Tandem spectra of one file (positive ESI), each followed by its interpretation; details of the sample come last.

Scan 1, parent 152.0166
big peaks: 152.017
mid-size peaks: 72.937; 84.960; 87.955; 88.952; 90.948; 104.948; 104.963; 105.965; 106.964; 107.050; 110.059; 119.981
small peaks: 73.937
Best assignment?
Reads as inorganic or metal-containing ion. The spectrum may be mixed. Retention time: 8.6 min. CE 32.

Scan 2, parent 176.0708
big peaks: 130.065 [C9H8N+ (CH2O2 lost)]; 176.071 [C10H10NO2+ precursor]
mid-size peaks: 84.960; 87.044 [C4H7O2+ (C6H3N lost)]; 118.955; 143.999; 147.957; 161.975; 162.013
small peaks: 99.961; 114.956; 115.966; 130.955; 132.969
What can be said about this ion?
Composition C10H10NO2+; not identified further. A better scan would help confirm this. The spectrum may be mixed. Retention time: 8.6 min. CE 32.

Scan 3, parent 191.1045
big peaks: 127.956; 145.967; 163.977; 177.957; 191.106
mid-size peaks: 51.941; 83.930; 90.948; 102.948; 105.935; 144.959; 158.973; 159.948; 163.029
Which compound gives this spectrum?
Reads as inorganic or metal-containing ion. The spectrum may be mixed. Retention time: 8.5 min. CE 32.

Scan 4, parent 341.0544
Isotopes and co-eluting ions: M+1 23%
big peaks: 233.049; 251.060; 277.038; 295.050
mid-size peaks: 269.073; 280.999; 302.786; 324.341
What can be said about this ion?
Neutral losses: CH2O2 to 295.050, CH2O2 + H2O to 277.038. Formula: undetermined. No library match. Retention time: 8.5 min. CE 32.

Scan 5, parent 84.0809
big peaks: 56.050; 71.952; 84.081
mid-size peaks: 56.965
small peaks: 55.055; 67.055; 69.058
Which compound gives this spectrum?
Composition C5H10N+; not identified further. The spectrum may be mixed. Retention time: 8.6 min. CE 32.

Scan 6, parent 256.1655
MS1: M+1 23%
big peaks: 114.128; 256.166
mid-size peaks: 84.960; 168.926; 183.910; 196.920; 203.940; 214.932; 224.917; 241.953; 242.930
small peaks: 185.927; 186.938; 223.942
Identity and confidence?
Fragments with one fitting formula: 114.128 C7H16N+. Formula: undetermined. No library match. Retention time: 8.6 min. CE 32.

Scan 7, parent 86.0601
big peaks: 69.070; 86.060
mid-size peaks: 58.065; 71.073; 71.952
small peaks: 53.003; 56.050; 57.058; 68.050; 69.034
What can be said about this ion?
Composition C4H8NO+; not identified further. Possibly formed in the source. The spectrum may be mixed. Retention time: 8.5 min. CE 32.

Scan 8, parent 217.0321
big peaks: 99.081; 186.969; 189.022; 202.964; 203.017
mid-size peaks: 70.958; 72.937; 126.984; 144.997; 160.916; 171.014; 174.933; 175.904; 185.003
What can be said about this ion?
Tentative composition C6H10NaO7+. The call may need more than this one scan. Some main peaks are unassigned, so the spectrum may be mixed. The spectrum may be mixed. Retention time: 8.6 min. CE 32.

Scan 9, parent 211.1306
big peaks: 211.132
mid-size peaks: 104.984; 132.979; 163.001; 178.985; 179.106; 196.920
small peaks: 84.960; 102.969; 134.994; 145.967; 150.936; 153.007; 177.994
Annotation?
Neutral losses: CH4O to 179.106. Formula: undetermined. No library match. The spectrum may be mixed. Retention time: 8.6 min. CE 32.

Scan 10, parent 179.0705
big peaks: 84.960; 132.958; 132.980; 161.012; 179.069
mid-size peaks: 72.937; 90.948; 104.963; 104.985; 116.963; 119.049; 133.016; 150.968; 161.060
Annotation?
Tentative composition C10H11O3+. Possibly formed in the source. Some main peaks are unassigned, so the spectrum may be mixed. The spectrum may be mixed. Retention time: 8.5 min. CE 32.

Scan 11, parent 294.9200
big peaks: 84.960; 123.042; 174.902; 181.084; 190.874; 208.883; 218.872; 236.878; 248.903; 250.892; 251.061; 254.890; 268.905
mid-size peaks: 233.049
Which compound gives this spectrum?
Reads as inorganic or metal-containing ion. The spectrum may be mixed. Retention time: 8.5 min. CE 32.

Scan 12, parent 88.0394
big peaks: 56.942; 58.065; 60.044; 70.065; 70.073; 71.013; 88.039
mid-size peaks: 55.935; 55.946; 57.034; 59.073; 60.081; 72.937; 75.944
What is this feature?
C3H6NO2+; most likely C3H5NO2 as [M+H]+. No structure assigned. The spectrum may be mixed. Retention time: 8.6 min. CE 32.

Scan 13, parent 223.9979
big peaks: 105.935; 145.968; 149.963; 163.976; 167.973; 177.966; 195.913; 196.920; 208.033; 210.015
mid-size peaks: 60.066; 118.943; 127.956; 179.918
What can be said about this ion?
Reads as inorganic or metal-containing ion. The spectrum may be mixed. Retention time: 8.6 min. CE 32.

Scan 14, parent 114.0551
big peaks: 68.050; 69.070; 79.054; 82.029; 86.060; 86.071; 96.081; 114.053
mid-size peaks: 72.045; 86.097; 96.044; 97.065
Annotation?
C5H8NO2+; most likely C5H7NO2 as [M+H]+. No structure assigned. The spectrum may be mixed. Retention time: 8.5 min. CE 32.

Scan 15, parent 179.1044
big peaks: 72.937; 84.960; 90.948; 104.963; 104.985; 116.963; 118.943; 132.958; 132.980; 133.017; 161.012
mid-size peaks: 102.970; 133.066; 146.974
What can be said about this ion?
Formula: undetermined. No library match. The spectrum may be mixed. Retention time: 8.5 min. CE 32.

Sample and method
Source: Homo sapiens
Acquired on: Thermo Q Exactive HF-X Orbitrap
Preparation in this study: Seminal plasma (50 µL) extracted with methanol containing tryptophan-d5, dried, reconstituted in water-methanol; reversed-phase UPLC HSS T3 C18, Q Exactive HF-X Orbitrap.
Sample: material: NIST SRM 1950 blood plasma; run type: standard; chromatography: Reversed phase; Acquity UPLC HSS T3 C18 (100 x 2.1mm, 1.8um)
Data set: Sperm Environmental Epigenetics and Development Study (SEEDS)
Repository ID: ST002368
